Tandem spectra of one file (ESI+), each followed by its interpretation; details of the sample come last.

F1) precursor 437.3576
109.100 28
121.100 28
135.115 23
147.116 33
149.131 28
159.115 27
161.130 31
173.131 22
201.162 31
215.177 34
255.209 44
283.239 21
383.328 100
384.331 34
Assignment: Neutral losses: 3 H2O to 383.328. RT = 6.4 min

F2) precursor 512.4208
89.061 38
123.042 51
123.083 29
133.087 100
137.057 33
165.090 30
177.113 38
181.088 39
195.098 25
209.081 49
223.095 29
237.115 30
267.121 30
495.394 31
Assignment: Neutral losses: NH3 to 495.394. RT = 7.5 min

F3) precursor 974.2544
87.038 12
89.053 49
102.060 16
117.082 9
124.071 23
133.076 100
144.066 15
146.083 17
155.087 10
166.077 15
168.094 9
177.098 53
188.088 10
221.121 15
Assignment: By mass alone: 155.087 C12H11+, 144.066 C6H10NO3+. RT = 5.5 min

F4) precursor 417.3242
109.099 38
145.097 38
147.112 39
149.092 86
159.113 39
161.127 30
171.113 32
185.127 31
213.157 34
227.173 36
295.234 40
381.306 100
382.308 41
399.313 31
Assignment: Neutral losses: H2O to 399.313. By mass alone: 147.112 C6H15N2O2+. RT = 5.8 min

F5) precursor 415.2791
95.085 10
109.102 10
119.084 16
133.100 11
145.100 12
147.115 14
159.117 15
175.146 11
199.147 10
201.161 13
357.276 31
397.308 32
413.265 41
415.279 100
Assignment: The ion is C24H40NaO4+. RT = 6.5 min.
Assigned peaks: 95.085 = C7H11+; 109.102 = C8H13+; 133.100 = C10H13+; 145.100 = C11H13+; 159.117 = C12H15+; 357.276 = C22H38NaO2+ loss of C2H2O2; 415.279 = precursor

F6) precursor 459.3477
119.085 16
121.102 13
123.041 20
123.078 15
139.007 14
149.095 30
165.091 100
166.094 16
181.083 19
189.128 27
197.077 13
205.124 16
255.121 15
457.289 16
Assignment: Tentative composition C29H47O4+. RT = 6.9 min.
Assigned peaks: 119.085 = C9H11+; 121.102 = C9H13+; 149.095 = C10H13O+; 165.091 = C10H13O2+; 189.128 = C13H17O+; 205.124 = C13H17O2+

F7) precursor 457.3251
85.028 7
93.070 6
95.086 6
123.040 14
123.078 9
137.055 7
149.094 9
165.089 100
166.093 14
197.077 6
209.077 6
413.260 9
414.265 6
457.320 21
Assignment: By mass alone: 95.086 C7H11+, 93.070 C7H9+. RT = 6.2 min

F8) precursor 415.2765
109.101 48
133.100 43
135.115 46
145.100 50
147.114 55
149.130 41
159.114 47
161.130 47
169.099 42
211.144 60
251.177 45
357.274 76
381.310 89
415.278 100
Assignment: By mass alone: 109.101 C8H13+. RT = 6.0 min

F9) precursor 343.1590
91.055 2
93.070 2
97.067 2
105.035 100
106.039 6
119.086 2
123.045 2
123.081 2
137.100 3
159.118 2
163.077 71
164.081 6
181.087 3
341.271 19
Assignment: Tentative formulas, best first: C18H23N4OS+, score 0.20. RT = 7.3 min

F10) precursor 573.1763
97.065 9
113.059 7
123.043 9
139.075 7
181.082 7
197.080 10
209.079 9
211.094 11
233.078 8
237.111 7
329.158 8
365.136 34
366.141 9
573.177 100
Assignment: [M+Na]+ of C28H30N4O6S; a weak lead is COc1cc(C(CC(=O)O)c2ccc(C)c(CN3CC(C)Oc4ccccc4S3(=O)=O)c2)cc2nnn(C)c12 or something close to it. RT = 7.1 min.
Chance of each structure for C28H30N4O6S [M+Na]+: 0.40 COc1cc(C(CC(=O)O)c2ccc(C)c(CN3CC(C)Oc4ccccc4S3(=O)=O)c2)cc2nnn(C)c12; 0.60 not listed
Assigned peaks: 97.065 = C6H9O+; 113.059 = C6H9O2+; 139.075 = C8H11O2+; 573.177 = precursor

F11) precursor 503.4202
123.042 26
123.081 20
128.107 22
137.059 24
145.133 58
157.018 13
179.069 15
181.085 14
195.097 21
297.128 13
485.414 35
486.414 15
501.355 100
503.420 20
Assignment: C31H55N2O3+; most likely C31H54N2O3 as [M+H]+. No structure assigned. Likely class: Steroids and steroid derivatives. A better scan would help confirm this. RT = 6.8 min.
Chance of each structure for C31H54N2O3 [M+H]+: 0.17 CC(=O)NCCCCCNC(=O)CCC(C)C1CCC2C3CCC4CC(O)CCC4(C)C3CCC12C (in silico); 0.04 CC(=O)NCCCCCNC(=O)CCC(C)C1CCC2C3C(O)CC4CCCCC4(C)C3CCC12C (in silico); 0.79 not listed
Assigned peaks: 123.081 = C8H11O+; 128.107 = C7H14NO+; 137.059 = C8H9O2+; 145.133 = C7H17N2O+; 179.069 = C10H11O3+; 181.085 = C10H13O3+; 485.414 = C31H53N2O2+ loss of H2O; 503.420 = precursor

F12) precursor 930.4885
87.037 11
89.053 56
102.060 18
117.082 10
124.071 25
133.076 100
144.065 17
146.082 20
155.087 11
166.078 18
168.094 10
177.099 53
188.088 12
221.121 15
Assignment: By mass alone: 146.082 C6H12NO3+, 144.065 C6H10NO3+, 133.076 C8H9N2+. RT = 5.5 min

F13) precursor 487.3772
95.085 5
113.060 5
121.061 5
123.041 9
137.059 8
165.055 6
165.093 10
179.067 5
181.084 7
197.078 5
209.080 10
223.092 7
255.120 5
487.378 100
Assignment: Unassigned. RT = 7.0 min

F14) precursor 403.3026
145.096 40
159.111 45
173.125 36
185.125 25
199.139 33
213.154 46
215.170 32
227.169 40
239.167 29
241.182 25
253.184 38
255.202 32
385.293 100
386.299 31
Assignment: Neutral losses: H2O to 385.293. RT = 5.6 min

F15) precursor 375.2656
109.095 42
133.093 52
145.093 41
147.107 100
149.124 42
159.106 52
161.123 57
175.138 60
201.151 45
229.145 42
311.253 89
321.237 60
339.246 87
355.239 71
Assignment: Neutral losses: 2 H2O to 339.246. RT = 5.6 min

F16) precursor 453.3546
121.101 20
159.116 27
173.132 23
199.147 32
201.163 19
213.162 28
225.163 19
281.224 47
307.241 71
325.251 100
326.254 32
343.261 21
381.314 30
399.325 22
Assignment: The ion is C27H49O5+. RT = 5.9 min

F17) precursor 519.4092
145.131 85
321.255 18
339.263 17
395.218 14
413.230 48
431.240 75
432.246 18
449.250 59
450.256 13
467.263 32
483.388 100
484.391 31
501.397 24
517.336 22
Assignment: Neutral losses: H2O to 501.397, 2 H2O to 483.388. RT = 6.1 min

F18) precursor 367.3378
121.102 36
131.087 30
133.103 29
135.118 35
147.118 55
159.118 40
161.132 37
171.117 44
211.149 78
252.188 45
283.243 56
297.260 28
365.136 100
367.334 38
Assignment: By mass alone: 171.117 C13H15+, 161.132 C12H17+, 159.118 C12H15+, 147.118 C11H15+, 135.118 C10H15+, 131.087 C10H11+, 121.102 C9H13+. RT = 7.1 min

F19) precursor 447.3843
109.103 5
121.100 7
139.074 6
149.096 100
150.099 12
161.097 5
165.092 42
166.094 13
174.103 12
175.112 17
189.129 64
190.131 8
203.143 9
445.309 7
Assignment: C29H51O3+; most likely C29H50O3 as [M+H]+. No structure assigned. RT = 7.0 min.
Chance of each structure for C29H50O3 [M+H]+: 0.07 13-hydroxy-alpha-tocopherol, Cc1c(C)c2c(c(C)c1O)CCC(C)(CCCC(C)CCCC(C)CCCC(C)CO)O2; 0.05 Cc1c(C)c2c(c(C)c1O)CCC(C)(CCCC(C)CCCC(C)CCCC(C)(C)O)O2; 0.03 Tocopherylquinone, CC1=C(C)C(=O)C(CCC(C)(O)CCCC(C)CCCC(C)CCCC(C)C)=C(C)C1=O; 0.85 not listed
Assigned peaks: 121.100 = C9H13+; 139.074 = C8H11O2+; 149.096 = C10H13O+; 161.097 = C11H13O+; 165.092 = C10H13O2+; 175.112 = C12H15O+; 189.129 = C13H17O+; 203.143 = C14H19O+

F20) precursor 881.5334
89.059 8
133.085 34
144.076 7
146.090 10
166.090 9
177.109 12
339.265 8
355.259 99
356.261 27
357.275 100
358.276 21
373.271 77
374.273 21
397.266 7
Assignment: By mass alone: 144.076 C5H10N3O2+, 89.059 C4H9O2+. RT = 5.7 min

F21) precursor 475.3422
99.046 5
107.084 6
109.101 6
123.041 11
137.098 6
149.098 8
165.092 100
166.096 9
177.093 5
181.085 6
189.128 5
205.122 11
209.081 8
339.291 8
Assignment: Tentative composition C29H47O5+. RT = 7.1 min.
Assigned peaks: 107.084 = C8H11+; 109.101 = C8H13+; 165.092 = C10H13O2+; 181.085 = C10H13O3+; 189.128 = C13H17O+; 205.122 = C13H17O2+; 209.081 = C11H13O4+; 339.291 = C21H39O3+

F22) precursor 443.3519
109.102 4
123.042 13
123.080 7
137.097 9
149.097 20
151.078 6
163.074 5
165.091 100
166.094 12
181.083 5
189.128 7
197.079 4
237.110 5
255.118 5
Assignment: Tentative composition C29H47O3+. RT = 6.9 min.
Chance of each structure for C29H48O4 [M+H-H2O]+: 0.23 13'-carboxy-alpha-tocopherol, Cc1c(C)c2c(c(C)c1O)CCC(C)(CCCC(C)CCCC(C)CCCC(C)C(=O)O)O2; 0.77 not listed
Assigned peaks: 109.102 = C8H13+; 123.080 = C8H11O+; 137.097 = C9H13O+; 149.097 = C10H13O+; 165.091 = C10H13O2+; 189.128 = C13H17O+

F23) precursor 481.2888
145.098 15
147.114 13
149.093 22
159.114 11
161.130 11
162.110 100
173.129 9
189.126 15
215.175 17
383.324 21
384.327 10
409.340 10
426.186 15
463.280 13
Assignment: Neutral losses: H2O to 463.280. RT = 5.9 min

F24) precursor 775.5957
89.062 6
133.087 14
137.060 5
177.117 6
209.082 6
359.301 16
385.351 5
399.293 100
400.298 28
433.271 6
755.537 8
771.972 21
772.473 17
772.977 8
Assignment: Tentative composition C42H84N2O8P+. RT = 7.4 min.
Assigned peaks: 137.060 = C8H9O2+; 209.082 = C11H13O4+; 433.271 = C22H42O6P+

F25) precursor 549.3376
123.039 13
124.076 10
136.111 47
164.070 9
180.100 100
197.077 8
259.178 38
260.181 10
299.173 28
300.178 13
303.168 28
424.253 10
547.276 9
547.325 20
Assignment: By mass alone: 124.076 C7H10NO+. RT = 6.3 min

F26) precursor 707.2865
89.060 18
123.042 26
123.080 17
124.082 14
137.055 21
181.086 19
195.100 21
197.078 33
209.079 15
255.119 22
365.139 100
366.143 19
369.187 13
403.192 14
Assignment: By mass alone: 89.060 C4H9O2+. Often a marker: 89.060 (polyethylene glycol unit); isomers are possible. RT = 7.0 min

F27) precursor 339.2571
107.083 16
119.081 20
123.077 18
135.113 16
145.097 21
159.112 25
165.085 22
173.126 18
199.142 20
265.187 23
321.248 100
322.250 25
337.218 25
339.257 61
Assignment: Neutral losses: H2O to 321.248. RT = 5.6 min

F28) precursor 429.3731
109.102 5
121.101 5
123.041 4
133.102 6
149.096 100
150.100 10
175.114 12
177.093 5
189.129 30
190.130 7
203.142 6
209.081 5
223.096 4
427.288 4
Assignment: Tentative formulas, best first: C29H49O2+, score 0.71. Assuming C29H49O2+: assigned ions: 203.142 C14H19O+, 189.129 C13H17O+, 149.096 C10H13O+, 133.102 C10H13+, 121.101 C9H13+, 109.102 C8H13+. RT = 6.9 min

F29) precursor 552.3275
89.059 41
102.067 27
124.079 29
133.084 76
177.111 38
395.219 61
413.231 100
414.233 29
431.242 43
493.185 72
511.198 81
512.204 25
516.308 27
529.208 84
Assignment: Neutral losses: 2 H2O to 516.308. By mass alone: 89.059 C4H9O2+. Often a marker: 89.059 (polyethylene glycol unit); isomers are possible. RT = 5.7 min

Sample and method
Organism or sample type: Homo sapiens
Mass spectrometer: maXis
Method: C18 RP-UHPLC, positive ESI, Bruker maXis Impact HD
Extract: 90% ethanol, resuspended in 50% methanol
Material: feces (swab extract)
Project: feeding study
